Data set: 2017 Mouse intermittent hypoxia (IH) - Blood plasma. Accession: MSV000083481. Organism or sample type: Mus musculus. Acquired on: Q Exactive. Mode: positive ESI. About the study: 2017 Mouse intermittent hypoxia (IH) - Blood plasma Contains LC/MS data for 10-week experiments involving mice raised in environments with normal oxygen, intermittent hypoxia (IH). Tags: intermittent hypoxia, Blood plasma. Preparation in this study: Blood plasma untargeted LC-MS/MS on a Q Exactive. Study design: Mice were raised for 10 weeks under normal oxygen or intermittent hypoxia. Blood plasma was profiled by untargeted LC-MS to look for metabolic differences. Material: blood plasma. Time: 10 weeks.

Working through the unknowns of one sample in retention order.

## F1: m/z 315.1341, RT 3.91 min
315.1344	100	C17H19N2O4+ (precursor)
85.0286	23	C4H5O2+
297.1855	20
269.1904	18
251.1798	10
269.1290	9	C16H17N2O2+ (loss of CH2O2)
81.0701	8	C6H9+
195.1181	8	C15H15+
136.0762	8	C8H10NO+
150.0917	7	C9H12NO+
268.9115	6
95.0857	6	C7H11+
211.1487	6	C16H19+
243.1130	5	C14H15N2O2+ (loss of C3H4O2)
174.0919	5	C11H12NO+
298.1890	5
252.1834	5
137.1331	5
273.1233	4	C15H17N2O3+ (loss of C2H2O)
287.1392	4	C16H19N2O3+ (loss of CO)
138.0557	4	C7H8NO2+
179.1436	4
270.1127	4	C16H16NO3+ (loss of CH3NO)
178.0867	4	C10H12NO2+
297.1237	4	C17H17N2O3+ (loss of H2O)
84.9598	4
96.0446	4	C5H6NO+
212.9223	2
Call: Ion formula probably C17H19N2O4+. The call may need more than this one scan.

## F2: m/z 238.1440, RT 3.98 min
178.1231	100	C11H16NO+ (loss of C2H4O2)
238.1440	73	C13H20NO3+ (precursor)
179.1265	13
136.1127	4	C9H14N+
109.0651	4	C7H9O+
137.0967	4
109.1014	1
173.9781	1
Call: Ion C13H20NO3+, likely [M+H]+ of C13H19NO3; structure open.

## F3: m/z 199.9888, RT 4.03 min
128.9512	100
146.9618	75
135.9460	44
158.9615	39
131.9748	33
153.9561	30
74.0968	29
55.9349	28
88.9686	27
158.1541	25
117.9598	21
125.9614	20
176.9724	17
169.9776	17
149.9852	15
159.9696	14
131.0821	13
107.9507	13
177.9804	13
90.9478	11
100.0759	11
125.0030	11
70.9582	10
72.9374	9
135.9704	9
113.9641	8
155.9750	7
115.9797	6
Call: Reads as inorganic or metal-containing ion.
